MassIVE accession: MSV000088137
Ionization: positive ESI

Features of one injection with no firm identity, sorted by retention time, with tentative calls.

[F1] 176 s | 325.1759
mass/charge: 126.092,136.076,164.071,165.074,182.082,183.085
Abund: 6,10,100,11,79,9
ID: Best ion formula, uncertain: C16H25N2O5+. This ion alone may not settle the call.
Peaks: m/z 126.092 C7H12NO+ (loss of C9H13NO4) | m/z 136.076 C8H10NO+ (loss of C8H15NO4) | m/z 164.071 C9H10NO2+ (loss of C7H15NO3) | m/z 182.082 C9H12NO3+ (loss of C7H13NO2)

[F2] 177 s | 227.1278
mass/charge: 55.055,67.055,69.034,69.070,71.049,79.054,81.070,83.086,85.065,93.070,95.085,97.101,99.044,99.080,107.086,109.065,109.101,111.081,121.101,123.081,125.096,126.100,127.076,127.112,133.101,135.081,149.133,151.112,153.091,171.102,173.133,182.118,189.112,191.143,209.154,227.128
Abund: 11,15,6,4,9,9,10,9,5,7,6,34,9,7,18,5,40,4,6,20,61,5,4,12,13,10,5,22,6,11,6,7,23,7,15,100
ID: Likely formula C12H18O4 ([M+H]+, ion C12H19O4+).
Peaks: m/z 55.055 C4H7+ (loss of C8H12O4) | m/z 67.055 C5H7+ (loss of C7H12O4) | m/z 69.034 C4H5O+ (loss of C8H14O3) | m/z 69.070 C5H9+ (loss of C7H10O4) | m/z 71.049 C4H7O+ (loss of C8H12O3) | m/z 79.054 C6H7+ (loss of C6H12O4) | m/z 81.070 C6H9+ (loss of C6H10O4) | m/z 83.086 C6H11+ (loss of C6H8O4) | m/z 85.065 C5H9O+ (loss of C7H10O3) | m/z 93.070 C7H9+ (loss of C5H10O4) | m/z 95.085 C7H11+ (loss of C5H8O4) | m/z 97.101 C7H13+ (loss of C5H6O4) | m/z 99.044 C5H7O2+ (loss of C7H12O2) | m/z 99.080 C6H11O+ (loss of C6H8O3) | m/z 107.086 C8H11+ (loss of C4H8O4) | m/z 109.065 C7H9O+ (loss of C5H10O3) | m/z 109.101 C8H13+ (loss of C4H6O4) | m/z 111.081 C7H11O+ (loss of C5H8O3) | m/z 121.101 C9H13+ (loss of C3H6O4) | m/z 123.081 C8H11O+ (loss of C4H8O3) | m/z 125.096 C8H13O+ (loss of C4H6O3) | m/z 127.076 C7H11O2+ (loss of C5H8O2) | m/z 127.112 C8H15O+ (loss of C4H4O3) | m/z 133.101 C10H13+ (loss of C2H6O4) | m/z 135.081 C9H11O+ (loss of C3H8O3) | m/z 149.133 C11H17+ (loss of CH2O4) | m/z 151.112 C10H15O+ (loss of C2H4O3) | m/z 153.091 C9H13O2+ (loss of C3H6O2) | m/z 171.102 C9H15O3+ (loss of C3H4O) | m/z 189.112 C9H17O4+ (loss of C3H2) | m/z 227.128 C12H19O4+ (precursor)

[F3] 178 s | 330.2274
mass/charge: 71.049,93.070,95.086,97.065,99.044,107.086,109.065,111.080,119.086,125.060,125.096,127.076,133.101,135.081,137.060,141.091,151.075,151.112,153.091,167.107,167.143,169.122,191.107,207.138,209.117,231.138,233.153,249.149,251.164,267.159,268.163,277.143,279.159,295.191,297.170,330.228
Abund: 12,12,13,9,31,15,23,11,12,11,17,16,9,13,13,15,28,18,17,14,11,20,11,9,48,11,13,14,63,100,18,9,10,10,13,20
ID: Likely formula C17H28O5 ([M+NH4]+, ion C17H32NO5+).
Structure candidates for C17H28O5 [M+NH4]+, most likely first: Arteether, CCOC1OC2OC3(C)CCC4C(C)CCC(C1C)C24OO3 (22%) | not listed (78%)
Peaks: m/z 71.049 C4H7O+ | m/z 93.070 C7H9+ | m/z 95.086 C7H11+ | m/z 97.065 C6H9O+ | m/z 99.044 C5H7O2+ | m/z 107.086 C8H11+ | m/z 109.065 C7H9O+ | m/z 111.080 C7H11O+ | m/z 119.086 C9H11+ | m/z 125.060 C7H9O2+ | m/z 125.096 C8H13O+ | m/z 127.076 C7H11O2+ | m/z 133.101 C10H13+ (loss of C7H19NO5) | m/z 135.081 C9H11O+ (loss of C8H21NO4) | m/z 137.060 C8H9O2+ (loss of C9H23NO3) | m/z 141.091 C8H13O2+ (loss of C9H19NO3) | m/z 151.075 C9H11O2+ (loss of C8H21NO3) | m/z 151.112 C10H15O+ (loss of C7H17NO4) | m/z 153.091 C9H13O2+ (loss of C8H19NO3) | m/z 167.107 C10H15O2+ (loss of C7H17NO3) | m/z 167.143 C11H19O+ (loss of C6H13NO4) | m/z 169.122 C10H17O2+ (loss of C7H15NO3) | m/z 231.138 C15H19O2+ (loss of C2H13NO3) | m/z 233.153 C15H21O2+ (loss of C2H11NO3) | m/z 249.149 C15H21O3+ (loss of C2H11NO2) | m/z 251.164 C15H23O3+ (loss of C2H9NO2) | m/z 267.159 C15H23O4+ (loss of C2H9NO) | m/z 295.191 C17H27O4+ (loss of H2O + NH3) | m/z 330.228 C17H32NO5+ (precursor)

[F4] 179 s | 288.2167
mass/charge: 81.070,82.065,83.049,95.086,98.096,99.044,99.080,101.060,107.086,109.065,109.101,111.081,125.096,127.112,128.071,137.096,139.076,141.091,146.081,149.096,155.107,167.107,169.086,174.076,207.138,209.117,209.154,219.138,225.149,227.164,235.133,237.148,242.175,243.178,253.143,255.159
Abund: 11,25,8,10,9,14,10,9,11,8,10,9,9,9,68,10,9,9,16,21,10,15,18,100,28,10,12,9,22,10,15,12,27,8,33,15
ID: Best ion formula, uncertain: C15H30NO4+.
Peaks: m/z 81.070 C6H9+ | m/z 82.065 C5H8N+ | m/z 83.049 C5H7O+ | m/z 95.086 C7H11+ (loss of C8H19NO4) | m/z 98.096 C6H12N+ (loss of C9H18O4) | m/z 99.044 C5H7O2+ (loss of C10H23NO2) | m/z 99.080 C6H11O+ (loss of C9H19NO3) | m/z 101.060 C5H9O2+ (loss of C10H21NO2) | m/z 107.086 C8H11+ (loss of C7H19NO4) | m/z 109.065 C7H9O+ (loss of C8H21NO3) | m/z 109.101 C8H13+ (loss of C7H17NO4) | m/z 111.081 C7H11O+ (loss of C8H19NO3) | m/z 125.096 C8H13O+ (loss of C7H17NO3) | m/z 127.112 C8H15O+ (loss of C7H15NO3) | m/z 128.071 C6H10NO2+ (loss of C9H20O2) | m/z 137.096 C9H13O+ (loss of C6H17NO3) | m/z 139.076 C8H11O2+ (loss of C7H19NO2) | m/z 141.091 C8H13O2+ (loss of C7H17NO2) | m/z 146.081 C6H12NO3+ (loss of C9H18O) | m/z 149.096 C10H13O+ (loss of C5H17NO3) | m/z 155.107 C9H15O2+ (loss of C6H15NO2) | m/z 174.076 C7H12NO4+ (loss of C8H18) | m/z 207.138 C13H19O2+ (loss of C2H11NO2) | m/z 209.154 C13H21O2+ (loss of C2H9NO2) | m/z 225.149 C13H21O3+ (loss of C2H9NO) | m/z 227.164 C13H23O3+ (loss of C2H7NO) | m/z 242.175 C13H24NO3+ (loss of C2H6O)

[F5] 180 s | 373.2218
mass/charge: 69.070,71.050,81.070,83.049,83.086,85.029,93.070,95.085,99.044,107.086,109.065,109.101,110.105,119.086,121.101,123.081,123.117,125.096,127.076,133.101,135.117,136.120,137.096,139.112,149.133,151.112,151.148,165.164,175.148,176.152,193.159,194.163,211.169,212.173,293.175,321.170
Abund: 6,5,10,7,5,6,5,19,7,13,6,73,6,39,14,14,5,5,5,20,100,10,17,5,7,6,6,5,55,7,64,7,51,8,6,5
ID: Likely formula C19H32O7 ([M+H]+, ion C19H33O7+). Likely class: Fatty Acyls.
Structure candidates for C19H32O7 [M+H]+, most likely first: CC1=CC(=O)CC(C)(C)C1CCC(C)OC1OC(CO)C(O)C(O)C1O (12%) | not listed (88%)
Peaks: m/z 69.070 C5H9+ | m/z 71.050 C4H7O+ | m/z 81.070 C6H9+ | m/z 83.049 C5H7O+ | m/z 83.086 C6H11+ | m/z 85.029 C4H5O2+ | m/z 93.070 C7H9+ | m/z 95.085 C7H11+ | m/z 99.044 C5H7O2+ | m/z 107.086 C8H11+ | m/z 109.065 C7H9O+ | m/z 109.101 C8H13+ | m/z 119.086 C9H11+ | m/z 121.101 C9H13+ | m/z 123.081 C8H11O+ | m/z 123.117 C9H15+ | m/z 125.096 C8H13O+ | m/z 127.076 C7H11O2+ | m/z 133.101 C10H13+ | m/z 135.117 C10H15+ | m/z 137.096 C9H13O+ | m/z 139.112 C9H15O+ | m/z 149.133 C11H17+ | m/z 151.112 C10H15O+ | m/z 151.148 C11H19+ | m/z 165.164 C12H21+ | m/z 175.148 C13H19+ (loss of C6H14O7) | m/z 193.159 C13H21O+ (loss of C6H12O6) | m/z 211.169 C13H23O2+ (loss of C6H10O5) | m/z 293.175 C17H25O4+ (loss of C2H8O3) | m/z 321.170 C18H25O5+ (loss of CH8O2)

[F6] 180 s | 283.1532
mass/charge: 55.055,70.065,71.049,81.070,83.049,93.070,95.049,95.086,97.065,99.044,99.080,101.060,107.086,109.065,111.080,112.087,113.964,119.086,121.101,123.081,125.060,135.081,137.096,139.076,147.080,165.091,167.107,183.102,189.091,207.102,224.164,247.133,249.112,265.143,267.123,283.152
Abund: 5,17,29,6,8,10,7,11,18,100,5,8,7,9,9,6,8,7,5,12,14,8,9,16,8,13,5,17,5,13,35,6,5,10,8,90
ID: Low-mass fragments fit 137.096 C9H13O+, 135.081 C9H11O+, 125.060 C7H9O2+, 123.081 C8H11O+, 119.086 C9H11+, 112.087 C5H10N3+, 111.080 C7H11O+, 109.065 C7H9O+, 107.086 C8H11+, 101.060 C5H9O2+, 99.044 C5H7O2+, 97.065 C6H9O+, 95.086 C7H11+, 95.049 C6H7O+, 93.070 C7H9+, 83.049 C5H7O+, 81.070 C6H9+, 71.049 C4H7O+, 70.065 C4H8N+, 55.055 C4H7+.

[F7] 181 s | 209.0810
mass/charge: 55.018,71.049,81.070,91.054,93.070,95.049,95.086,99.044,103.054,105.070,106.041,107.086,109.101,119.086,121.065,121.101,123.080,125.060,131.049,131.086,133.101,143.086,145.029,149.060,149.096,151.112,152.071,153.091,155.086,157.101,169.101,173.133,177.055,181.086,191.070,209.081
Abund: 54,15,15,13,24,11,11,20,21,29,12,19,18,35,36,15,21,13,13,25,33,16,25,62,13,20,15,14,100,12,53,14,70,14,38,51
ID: Ion formula C11H13O4+; adduct and structure open.
Peaks: m/z 55.018 C3H3O+ (loss of C8H10O3) | m/z 71.049 C4H7O+ (loss of C7H6O3) | m/z 81.070 C6H9+ (loss of C5H4O4) | m/z 91.054 C7H7+ (loss of C4H6O4) | m/z 93.070 C7H9+ (loss of C4H4O4) | m/z 95.049 C6H7O+ (loss of C5H6O3) | m/z 95.086 C7H11+ (loss of C4H2O4) | m/z 99.044 C5H7O2+ (loss of C6H6O2) | m/z 103.054 C8H7+ (loss of C3H6O4) | m/z 105.070 C8H9+ (loss of C3H4O4) | m/z 106.041 C7H6O+• | m/z 107.086 C8H11+ (loss of C3H2O4) | m/z 109.101 C8H13+ (loss of C3O4) | m/z 119.086 C9H11+ (loss of C2H2O4) | m/z 121.065 C8H9O+ (loss of C3H4O3) | m/z 121.101 C9H13+ (loss of C2O4) | m/z 123.080 C8H11O+ (loss of C3H2O3) | m/z 125.060 C7H9O2+ (loss of C4H4O2) | m/z 131.049 C9H7O+ (loss of C2H6O3) | m/z 131.086 C10H11+ (loss of CH2O4) | m/z 145.029 C9H5O2+ (loss of C2H8O2) | m/z 149.060 C9H9O2+ (loss of C2H4O2) | m/z 153.091 C9H13O2+ (loss of C2O2) | m/z 177.055 C10H9O3+ (loss of CH4O) | m/z 181.086 C10H13O3+ (loss of CO) | m/z 191.070 C11H11O3+ (loss of H2O) | m/z 209.081 C11H13O4+ (precursor)

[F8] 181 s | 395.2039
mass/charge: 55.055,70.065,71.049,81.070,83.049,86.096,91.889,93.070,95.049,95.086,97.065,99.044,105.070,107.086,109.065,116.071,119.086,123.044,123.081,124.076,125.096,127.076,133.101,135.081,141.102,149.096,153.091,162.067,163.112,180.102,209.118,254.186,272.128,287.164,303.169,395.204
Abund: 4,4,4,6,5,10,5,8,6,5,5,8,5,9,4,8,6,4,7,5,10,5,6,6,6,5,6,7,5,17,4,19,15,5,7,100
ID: Low-mass fragments fit 163.112 C11H15O+, 141.102 C7H13N2O+, 135.081 C9H11O+, 133.101 C10H13+, 127.076 C7H11O2+, 125.096 C8H13O+, 124.076 C7H10NO+, 123.081 C8H11O+, 123.044 C7H7O2+, 119.086 C9H11+, 116.071 C5H10NO2+, 109.065 C7H9O+, 107.086 C8H11+, 105.070 C8H9+, 99.044 C5H7O2+, 97.065 C6H9O+, 95.086 C7H11+, 95.049 C6H7O+, 93.070 C7H9+, 86.096 C5H12N+, 83.049 C5H7O+, 81.070 C6H9+, 71.049 C4H7O+, 70.065 C4H8N+, 55.055 C4H7+. Formula candidates: C17H27N6O5+ 0.29.

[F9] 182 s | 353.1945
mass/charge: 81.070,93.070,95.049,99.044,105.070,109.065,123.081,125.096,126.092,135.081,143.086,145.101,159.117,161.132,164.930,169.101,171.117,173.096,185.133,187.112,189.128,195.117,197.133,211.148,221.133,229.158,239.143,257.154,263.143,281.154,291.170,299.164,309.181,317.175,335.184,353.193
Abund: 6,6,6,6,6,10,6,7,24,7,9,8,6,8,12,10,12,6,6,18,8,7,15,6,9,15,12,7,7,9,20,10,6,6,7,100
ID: Probably not a sample metabolite as such: calcium adduct ion, CaC13H33N2O6+.

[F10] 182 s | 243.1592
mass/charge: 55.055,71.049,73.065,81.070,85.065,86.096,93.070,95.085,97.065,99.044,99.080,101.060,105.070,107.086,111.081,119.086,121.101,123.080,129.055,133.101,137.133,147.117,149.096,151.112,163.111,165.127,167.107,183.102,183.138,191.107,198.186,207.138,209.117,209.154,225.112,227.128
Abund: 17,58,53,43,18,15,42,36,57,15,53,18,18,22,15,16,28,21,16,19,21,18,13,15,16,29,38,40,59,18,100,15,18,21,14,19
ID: Precursor loses 2 H2O to 207.138, C2H4O2 to 183.138. Low-mass fragments fit 165.127 C11H17O+, 151.112 C10H15O+, 137.133 C10H17+, 129.055 C6H9O3+, 123.080 C8H11O+, 121.101 C9H13+, 111.081 C7H11O+, 107.086 C8H11+, 101.060 C5H9O2+, 99.080 C6H11O+, 99.044 C5H7O2+, 97.065 C6H9O+, 95.085 C7H11+, 93.070 C7H9+, 86.096 C5H12N+, 85.065 C5H9O+, 81.070 C6H9+, 73.065 C4H9O+, 71.049 C4H7O+, 55.055 C4H7+.

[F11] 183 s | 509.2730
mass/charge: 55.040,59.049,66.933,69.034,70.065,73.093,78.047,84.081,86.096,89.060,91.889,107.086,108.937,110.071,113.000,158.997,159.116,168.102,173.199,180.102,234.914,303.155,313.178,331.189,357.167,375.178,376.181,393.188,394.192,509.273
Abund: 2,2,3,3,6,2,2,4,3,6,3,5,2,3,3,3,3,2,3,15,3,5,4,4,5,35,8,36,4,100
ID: Low-mass fragments fit 159.116 C12H15+, 110.071 C5H8N3+, 107.086 C8H11+, 89.060 C4H9O2+, 86.096 C5H12N+, 84.081 C5H10N+, 70.065 C4H8N+, 69.034 C4H5O+, 59.049 C3H7O+.

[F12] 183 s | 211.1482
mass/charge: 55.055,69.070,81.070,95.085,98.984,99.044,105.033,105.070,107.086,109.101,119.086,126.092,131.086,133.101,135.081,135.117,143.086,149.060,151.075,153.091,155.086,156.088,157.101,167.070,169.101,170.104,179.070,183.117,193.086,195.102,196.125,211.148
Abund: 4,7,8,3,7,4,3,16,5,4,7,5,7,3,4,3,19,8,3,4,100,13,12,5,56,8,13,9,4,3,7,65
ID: Best ion formula, uncertain: C16H19+.
Peaks: m/z 69.070 C5H9+ (loss of C11H10) | m/z 81.070 C6H9+ (loss of C10H10) | m/z 105.070 C8H9+ (loss of C8H10) | m/z 107.086 C8H11+ (loss of C8H8) | m/z 119.086 C9H11+ (loss of C7H8) | m/z 131.086 C10H11+ (loss of C6H8) | m/z 143.086 C11H11+ (loss of C5H8) | m/z 155.086 C12H11+ (loss of C4H8) | m/z 157.101 C12H13+ (loss of C4H6) | m/z 169.101 C13H13+ (loss of C3H6) | m/z 183.117 C14H15+ (loss of C2H4) | m/z 211.148 C16H19+ (precursor)

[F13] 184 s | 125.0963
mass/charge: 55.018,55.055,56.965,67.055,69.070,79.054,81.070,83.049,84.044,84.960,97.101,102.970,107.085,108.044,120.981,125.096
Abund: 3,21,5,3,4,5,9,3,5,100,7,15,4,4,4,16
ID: Likely formula C8H12O ([M+H]+, ion C8H13O+). Some main peaks are unassigned, so the spectrum may be mixed.

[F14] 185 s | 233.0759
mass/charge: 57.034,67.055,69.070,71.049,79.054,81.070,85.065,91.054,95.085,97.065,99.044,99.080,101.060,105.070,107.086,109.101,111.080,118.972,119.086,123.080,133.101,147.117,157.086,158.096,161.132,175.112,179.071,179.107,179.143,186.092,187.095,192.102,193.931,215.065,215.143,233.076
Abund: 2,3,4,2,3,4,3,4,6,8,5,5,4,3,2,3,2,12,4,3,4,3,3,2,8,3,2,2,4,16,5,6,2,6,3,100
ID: Precursor loses H2O to 215.065. Low-mass fragments fit 158.096 C11H12N+, 133.101 C10H13+, 119.086 C9H11+, 107.086 C8H11+, 105.070 C8H9+, 101.060 C5H9O2+, 99.044 C5H7O2+, 91.054 C7H7+, 81.070 C6H9+, 79.054 C6H7+, 71.049 C4H7O+, 67.055 C5H7+, 57.034 C3H5O+.

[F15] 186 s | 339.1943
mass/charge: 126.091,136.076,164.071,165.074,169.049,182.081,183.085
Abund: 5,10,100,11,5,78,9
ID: Low-mass fragments fit 136.076 C8H10NO+, 126.091 C7H12NO+.

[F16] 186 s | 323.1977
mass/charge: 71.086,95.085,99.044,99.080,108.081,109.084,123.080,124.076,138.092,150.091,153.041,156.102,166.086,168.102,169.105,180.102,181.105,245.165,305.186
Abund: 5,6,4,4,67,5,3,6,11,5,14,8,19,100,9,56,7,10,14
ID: Best ion formula, uncertain: C17H27N2O4+.
Peaks: m/z 71.086 C5H11+ | m/z 95.085 C7H11+ | m/z 108.081 C7H10N+ | m/z 124.076 C7H10NO+ (loss of C10H17NO3) | m/z 138.092 C8H12NO+ (loss of C9H15NO3) | m/z 150.091 C9H12NO+ (loss of C8H15NO3) | m/z 156.102 C8H14NO2+ (loss of C9H13NO2) | m/z 166.086 C9H12NO2+ (loss of C8H15NO2) | m/z 168.102 C9H14NO2+ (loss of C8H13NO2) | m/z 180.102 C10H14NO2+ (loss of C7H13NO2) | m/z 245.165 C15H21N2O+ (loss of C2H6O3) | m/z 305.186 C17H25N2O3+ (loss of H2O)
